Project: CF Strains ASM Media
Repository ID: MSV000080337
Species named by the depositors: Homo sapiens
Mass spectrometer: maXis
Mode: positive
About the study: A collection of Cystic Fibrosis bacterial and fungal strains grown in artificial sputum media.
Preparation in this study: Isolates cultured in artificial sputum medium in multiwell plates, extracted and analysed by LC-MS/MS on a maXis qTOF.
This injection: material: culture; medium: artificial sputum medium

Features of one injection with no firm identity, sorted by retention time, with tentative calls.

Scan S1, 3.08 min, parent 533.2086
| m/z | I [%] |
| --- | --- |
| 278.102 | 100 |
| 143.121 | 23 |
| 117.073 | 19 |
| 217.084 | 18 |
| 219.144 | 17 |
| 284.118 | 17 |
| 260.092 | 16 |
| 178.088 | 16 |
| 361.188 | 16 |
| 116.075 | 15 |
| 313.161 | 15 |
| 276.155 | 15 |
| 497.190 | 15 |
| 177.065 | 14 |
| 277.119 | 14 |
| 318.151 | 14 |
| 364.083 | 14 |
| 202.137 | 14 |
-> Neutral losses: 2 H2O to 497.190.

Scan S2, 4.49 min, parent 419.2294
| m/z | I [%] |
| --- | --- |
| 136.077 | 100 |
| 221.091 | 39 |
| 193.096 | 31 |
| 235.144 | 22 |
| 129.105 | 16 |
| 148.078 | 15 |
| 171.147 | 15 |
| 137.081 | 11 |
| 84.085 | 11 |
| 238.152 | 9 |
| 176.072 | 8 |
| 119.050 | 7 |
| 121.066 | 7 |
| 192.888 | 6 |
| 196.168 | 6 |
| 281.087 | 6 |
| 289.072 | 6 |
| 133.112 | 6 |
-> C21H31N4O5+; most likely C21H30N4O5 as [M+H]+. No structure assigned. Much of the strong signal is not assigned to this ion.

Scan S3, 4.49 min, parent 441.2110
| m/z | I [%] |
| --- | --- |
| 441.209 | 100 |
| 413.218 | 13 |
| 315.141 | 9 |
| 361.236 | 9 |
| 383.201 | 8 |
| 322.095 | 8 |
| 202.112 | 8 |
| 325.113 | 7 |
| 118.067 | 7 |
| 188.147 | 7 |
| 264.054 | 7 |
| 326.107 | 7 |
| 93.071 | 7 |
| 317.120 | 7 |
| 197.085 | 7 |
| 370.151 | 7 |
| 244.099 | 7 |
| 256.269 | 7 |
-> C21H30N4NaO5+; most likely C21H30N4O5 as [M+Na]+. No structure assigned. This ion alone may not settle the call. Estimated probability 0.75.
Fragment ions: m/z 441.209 C21H30N4NaO5+ precursor; m/z 413.218 C20H30N4NaO4+ (loss of CO); m/z 325.113 C16H18N2NaO4+ (loss of C5H12N2O); m/z 317.120 C13H18N4NaO4+ (loss of C8H12O); m/z 315.141 C14H20N4NaO3+ (loss of C7H10O2); m/z 244.099 C14H14NO3+ (loss of C7H16N3NaO2); m/z 93.071 C7H9+

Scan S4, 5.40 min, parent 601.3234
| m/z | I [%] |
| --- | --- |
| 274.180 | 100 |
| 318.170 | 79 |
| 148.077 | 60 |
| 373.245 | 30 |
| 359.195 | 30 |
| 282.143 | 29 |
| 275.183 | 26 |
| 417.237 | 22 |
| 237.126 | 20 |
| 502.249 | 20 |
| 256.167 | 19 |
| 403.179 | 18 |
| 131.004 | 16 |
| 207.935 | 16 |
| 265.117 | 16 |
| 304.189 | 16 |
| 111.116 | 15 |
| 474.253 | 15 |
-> Formula candidates: C29H50N2O9P+ 0.10. Small ions: 111.116 C8H15+.

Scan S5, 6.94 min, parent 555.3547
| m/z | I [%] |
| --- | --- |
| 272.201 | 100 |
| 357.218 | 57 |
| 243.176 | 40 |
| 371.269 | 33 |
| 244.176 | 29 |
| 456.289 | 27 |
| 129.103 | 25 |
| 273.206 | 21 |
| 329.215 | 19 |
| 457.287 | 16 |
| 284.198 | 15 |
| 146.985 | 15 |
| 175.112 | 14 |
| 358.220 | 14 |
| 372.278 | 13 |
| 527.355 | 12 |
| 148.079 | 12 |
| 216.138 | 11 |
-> Small ions: 129.103 C6H13N2O+.
